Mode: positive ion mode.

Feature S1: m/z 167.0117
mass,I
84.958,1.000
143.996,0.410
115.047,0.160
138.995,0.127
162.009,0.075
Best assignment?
Likely calcium adduct ion: CaC5H7N2O2+. A better scan would help confirm this. Confidence 0.76. Elutes at 0.4 min.

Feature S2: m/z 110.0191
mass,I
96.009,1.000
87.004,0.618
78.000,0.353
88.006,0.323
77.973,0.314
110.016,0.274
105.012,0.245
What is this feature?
Likely magnesium adduct ion: MgC2H7O2Na+. A better scan would help confirm this. Confidence 0.77. Elutes at 0.5 min.

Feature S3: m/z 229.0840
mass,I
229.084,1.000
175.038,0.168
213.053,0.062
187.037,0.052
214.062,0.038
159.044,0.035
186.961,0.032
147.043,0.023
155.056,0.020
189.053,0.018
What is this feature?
The ion is C14H13O3+. A better scan would help confirm this. Confidence 0.97. Elutes at 0.8 min.
Peak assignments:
- 229.084: precursor
- 213.053: C13H9O3+
- 175.038: C10H7O3+
- 159.044: C10H7O2+
- 147.043: C9H7O2+

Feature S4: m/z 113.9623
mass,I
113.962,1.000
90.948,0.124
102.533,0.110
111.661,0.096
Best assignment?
Likely iron adduct ion: FeC2H4NO+. A better scan would help confirm this. Confidence 0.91. Elutes at 1.9 min.

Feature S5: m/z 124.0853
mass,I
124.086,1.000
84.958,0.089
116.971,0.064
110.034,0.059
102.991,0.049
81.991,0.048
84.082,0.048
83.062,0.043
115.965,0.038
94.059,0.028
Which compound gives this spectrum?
Reads as inorganic or metal-containing ion. A better scan would help confirm this. Confidence 0.52. Elutes at 9.3 min.

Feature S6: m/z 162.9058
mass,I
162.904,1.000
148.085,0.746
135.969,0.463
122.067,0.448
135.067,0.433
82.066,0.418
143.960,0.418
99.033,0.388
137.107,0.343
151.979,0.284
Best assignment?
Unknown. Elutes at 13.0 min.

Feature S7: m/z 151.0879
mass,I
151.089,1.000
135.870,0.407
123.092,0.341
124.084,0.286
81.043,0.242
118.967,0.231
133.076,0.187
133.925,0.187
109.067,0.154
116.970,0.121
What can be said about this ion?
Best ion formula, uncertain: C8H11N2O+. A better scan would help confirm this. Elutes at 13.6 min.

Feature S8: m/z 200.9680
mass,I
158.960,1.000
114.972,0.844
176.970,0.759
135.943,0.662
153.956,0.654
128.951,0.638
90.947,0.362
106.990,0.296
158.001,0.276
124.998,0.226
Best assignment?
Reads as inorganic or metal-containing ion. Confidence 0.80. Elutes at 15.0 min.

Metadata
Organism or sample type: Citrus sinensis
Mass spectrometer: maXis 4G
Preparation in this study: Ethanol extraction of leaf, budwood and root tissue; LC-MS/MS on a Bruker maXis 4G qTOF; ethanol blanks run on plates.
Health: Sick
Strain: Parson Brown scion
Material: Budwood
Genotype: rootstock Sour Orange
Extract: ethanol
Disease rating: 3.5
Setting: orchard grove
Data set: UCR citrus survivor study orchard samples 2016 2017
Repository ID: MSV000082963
